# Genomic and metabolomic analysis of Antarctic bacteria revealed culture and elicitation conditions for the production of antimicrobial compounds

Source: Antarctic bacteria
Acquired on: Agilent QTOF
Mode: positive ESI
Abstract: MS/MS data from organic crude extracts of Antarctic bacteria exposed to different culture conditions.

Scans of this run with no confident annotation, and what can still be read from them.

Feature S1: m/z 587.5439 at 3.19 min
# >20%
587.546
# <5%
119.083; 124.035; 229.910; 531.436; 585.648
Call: Composition C36H72N2NaO2+; not identified further. Another ion of the same compound would help confirm this.

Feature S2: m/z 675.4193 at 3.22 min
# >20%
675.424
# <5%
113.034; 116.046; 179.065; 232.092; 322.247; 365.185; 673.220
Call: Likely formula C40H60O7 ([M+Na]+, ion C40H60NaO7+). A better scan would help confirm this.

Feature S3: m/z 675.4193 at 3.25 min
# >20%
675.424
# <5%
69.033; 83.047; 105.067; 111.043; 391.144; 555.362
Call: Likely formula C40H60O7 ([M+Na]+, ion C40H60NaO7+). A better scan would help confirm this.

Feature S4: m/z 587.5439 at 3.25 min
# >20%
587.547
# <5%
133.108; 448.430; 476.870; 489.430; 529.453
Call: Composition C36H72N2NaO2+; not identified further. Another ion of the same compound would help confirm this.

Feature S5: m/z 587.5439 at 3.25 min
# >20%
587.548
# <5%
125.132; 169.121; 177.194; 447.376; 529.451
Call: Composition C36H72N2NaO2+; not identified further. Another ion of the same compound would help confirm this.

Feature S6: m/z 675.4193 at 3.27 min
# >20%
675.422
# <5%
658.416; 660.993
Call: Likely formula C40H60O7 ([M+Na]+, ion C40H60NaO7+). A better scan would help confirm this.

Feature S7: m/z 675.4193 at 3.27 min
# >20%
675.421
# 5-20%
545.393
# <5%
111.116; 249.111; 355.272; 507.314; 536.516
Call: Likely formula C40H60O7 ([M+Na]+, ion C40H60NaO7+). A better scan would help confirm this.

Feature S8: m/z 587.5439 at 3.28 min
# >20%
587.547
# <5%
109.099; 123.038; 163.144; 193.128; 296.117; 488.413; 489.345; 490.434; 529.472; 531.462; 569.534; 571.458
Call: Neutral losses: H2O to 569.534. Composition C36H72N2NaO2+; not identified further. Another ion of the same compound would help confirm this.

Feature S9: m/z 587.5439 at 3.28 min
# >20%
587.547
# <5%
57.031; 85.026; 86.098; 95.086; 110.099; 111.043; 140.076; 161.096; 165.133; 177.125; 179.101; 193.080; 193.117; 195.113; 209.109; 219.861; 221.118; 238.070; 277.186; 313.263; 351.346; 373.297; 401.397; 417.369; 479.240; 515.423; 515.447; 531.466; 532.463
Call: Composition C36H72N2NaO2+; not identified further. Another ion of the same compound would help confirm this.

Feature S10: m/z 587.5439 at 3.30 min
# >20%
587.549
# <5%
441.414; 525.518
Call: Likely formula C36H72N2O2 ([M+Na]+, ion C36H72N2NaO2+). Another ion of the same compound would help confirm this.

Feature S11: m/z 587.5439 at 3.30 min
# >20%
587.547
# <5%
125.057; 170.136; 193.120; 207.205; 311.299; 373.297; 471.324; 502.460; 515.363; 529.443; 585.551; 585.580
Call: Composition C36H72N2NaO2+; not identified further. Another ion of the same compound would help confirm this.

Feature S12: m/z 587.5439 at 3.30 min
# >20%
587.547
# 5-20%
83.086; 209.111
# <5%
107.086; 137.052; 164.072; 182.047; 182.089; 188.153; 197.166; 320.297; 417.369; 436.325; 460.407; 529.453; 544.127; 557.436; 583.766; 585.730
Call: Likely formula C36H72N2O2 ([M+Na]+, ion C36H72N2NaO2+). Another ion of the same compound would help confirm this.

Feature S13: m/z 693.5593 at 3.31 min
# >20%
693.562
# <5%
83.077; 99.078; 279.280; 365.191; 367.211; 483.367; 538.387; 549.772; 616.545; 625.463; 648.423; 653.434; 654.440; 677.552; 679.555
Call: Ion formula probably C40H78NaO7+. A better scan would help confirm this.

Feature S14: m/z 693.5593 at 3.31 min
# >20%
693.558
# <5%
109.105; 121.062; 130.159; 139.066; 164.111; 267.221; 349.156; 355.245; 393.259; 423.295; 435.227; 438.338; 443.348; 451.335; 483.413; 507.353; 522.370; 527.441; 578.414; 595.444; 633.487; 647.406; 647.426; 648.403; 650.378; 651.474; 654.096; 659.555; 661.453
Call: Ion formula probably C40H78NaO7+. A better scan would help confirm this.

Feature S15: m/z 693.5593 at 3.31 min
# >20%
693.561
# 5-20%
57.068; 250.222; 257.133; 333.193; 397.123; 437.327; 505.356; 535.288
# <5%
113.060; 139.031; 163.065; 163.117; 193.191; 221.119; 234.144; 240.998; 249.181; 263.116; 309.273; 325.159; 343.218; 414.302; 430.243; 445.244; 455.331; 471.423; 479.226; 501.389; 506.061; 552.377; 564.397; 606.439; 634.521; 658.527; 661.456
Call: Ion formula probably C40H78NaO7+. A better scan would help confirm this.
